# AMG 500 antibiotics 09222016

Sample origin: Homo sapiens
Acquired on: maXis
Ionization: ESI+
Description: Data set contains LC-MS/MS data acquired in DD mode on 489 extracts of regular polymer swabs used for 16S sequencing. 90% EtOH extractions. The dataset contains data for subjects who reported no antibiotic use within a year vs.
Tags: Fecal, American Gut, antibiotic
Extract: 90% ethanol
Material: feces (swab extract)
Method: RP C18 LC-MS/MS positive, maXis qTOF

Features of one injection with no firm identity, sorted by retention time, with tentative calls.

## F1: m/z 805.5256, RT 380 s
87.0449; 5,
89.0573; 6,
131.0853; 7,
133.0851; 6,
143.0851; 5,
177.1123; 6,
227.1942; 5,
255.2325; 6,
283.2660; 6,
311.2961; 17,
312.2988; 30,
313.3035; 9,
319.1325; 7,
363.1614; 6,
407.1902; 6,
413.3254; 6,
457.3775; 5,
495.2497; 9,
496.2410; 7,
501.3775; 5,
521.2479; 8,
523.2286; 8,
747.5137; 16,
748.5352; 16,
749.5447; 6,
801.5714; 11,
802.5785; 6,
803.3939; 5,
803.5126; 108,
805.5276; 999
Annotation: By mass alone: 143.0851 C11H11+, 131.0853 C10H11+. Formula: undetermined. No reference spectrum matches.

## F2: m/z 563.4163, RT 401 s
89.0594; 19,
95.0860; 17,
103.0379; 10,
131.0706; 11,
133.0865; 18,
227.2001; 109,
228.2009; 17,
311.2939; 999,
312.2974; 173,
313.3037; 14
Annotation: [M+H]+ of C30H58O9; probably CCCCCCCCCCCCCCCCCC(=O)OCCOCCOCCOCCOCCOCC(=O)O or a near isomer. Class: Carboxylic acids and derivatives. Confidence 0.72.
Peak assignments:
227.2001 C14H27O2+
311.2939 C20H39O2+
Possible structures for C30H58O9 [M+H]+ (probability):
0.72 CCCCCCCCCCCCCCCCCC(=O)OCCOCCOCCOCCOCCOCC(=O)O
0.28 not listed

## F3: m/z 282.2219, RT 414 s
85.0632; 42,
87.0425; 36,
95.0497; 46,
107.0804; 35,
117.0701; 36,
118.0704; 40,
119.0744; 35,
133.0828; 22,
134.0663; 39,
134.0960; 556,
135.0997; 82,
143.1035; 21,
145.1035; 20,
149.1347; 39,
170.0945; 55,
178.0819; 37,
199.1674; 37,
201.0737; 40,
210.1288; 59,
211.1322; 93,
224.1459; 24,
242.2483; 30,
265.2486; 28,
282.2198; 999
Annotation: Likely formula C20H27N ([M+H]+, ion C20H28N+). A better scan would help confirm this. Confidence 0.72.
Peak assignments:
117.0701 C9H9+
134.0960 C9H12N+
282.2198 precursor
Possible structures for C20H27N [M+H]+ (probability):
0.23 DBDPA, CC(C)(C)c1ccc(Nc2ccc(C(C)(C)C)cc2)cc1
0.77 not listed
